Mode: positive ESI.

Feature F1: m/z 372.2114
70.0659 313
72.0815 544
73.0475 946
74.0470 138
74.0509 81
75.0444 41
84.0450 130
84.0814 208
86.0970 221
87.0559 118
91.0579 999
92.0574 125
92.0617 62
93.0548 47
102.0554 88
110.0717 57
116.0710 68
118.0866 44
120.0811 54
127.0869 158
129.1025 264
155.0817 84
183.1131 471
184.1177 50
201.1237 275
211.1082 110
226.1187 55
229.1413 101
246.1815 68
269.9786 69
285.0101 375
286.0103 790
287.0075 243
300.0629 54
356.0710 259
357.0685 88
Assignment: Fragments with one fitting formula: 120.0811 C8H10N+, 116.0710 C5H10NO2+, 110.0717 C5H8N3+, 102.0554 C4H8NO2+, 87.0559 C3H7N2O+, 86.0970 C5H12N+, 84.0814 C5H10N+, 84.0450 C4H6NO+, 72.0815 C4H10N+, 70.0659 C4H8N+. Observed at 430 s.

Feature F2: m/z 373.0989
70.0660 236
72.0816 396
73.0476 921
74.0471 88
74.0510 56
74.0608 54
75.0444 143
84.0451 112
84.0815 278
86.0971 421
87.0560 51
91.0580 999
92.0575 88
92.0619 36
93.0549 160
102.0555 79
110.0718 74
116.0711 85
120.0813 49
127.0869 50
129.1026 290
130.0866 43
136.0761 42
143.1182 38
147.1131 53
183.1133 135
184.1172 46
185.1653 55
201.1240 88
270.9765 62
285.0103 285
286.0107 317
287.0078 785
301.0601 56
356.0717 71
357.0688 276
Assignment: Fragments with one fitting formula: 147.1131 C6H15N2O2+, 116.0711 C5H10NO2+, 110.0718 C5H8N3+, 102.0555 C4H8NO2+, 93.0549 C3H9O3+, 87.0560 C3H7N2O+, 86.0971 C5H12N+, 84.0815 C5H10N+, 84.0451 C4H6NO+, 75.0444 C3H7O2+, 74.0608 C3H8NO+, 72.0816 C4H10N+, 70.0660 C4H8N+. Observed at 431 s.

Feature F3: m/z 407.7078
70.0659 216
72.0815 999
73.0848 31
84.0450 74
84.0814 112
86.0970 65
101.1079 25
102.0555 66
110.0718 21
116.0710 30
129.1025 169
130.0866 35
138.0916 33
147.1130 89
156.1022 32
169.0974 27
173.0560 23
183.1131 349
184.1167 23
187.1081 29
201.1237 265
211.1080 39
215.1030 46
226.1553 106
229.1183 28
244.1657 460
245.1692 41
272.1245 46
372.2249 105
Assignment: Fragments with one fitting formula: 147.1130 C6H15N2O2+, 102.0555 C4H8NO2+, 86.0970 C5H12N+, 84.0814 C5H10N+, 84.0450 C4H6NO+, 72.0815 C4H10N+, 70.0659 C4H8N+. Observed at 434 s.

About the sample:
Sample origin: Mus musculus
MS platform: Q-Exactive
Study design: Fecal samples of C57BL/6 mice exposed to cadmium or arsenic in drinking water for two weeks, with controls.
Run details: method: nanoLC Q-Exactive positive DDA; strain: C57BL/6; material: feces; medium: drinking water; time: 2 weeks exposure
Title: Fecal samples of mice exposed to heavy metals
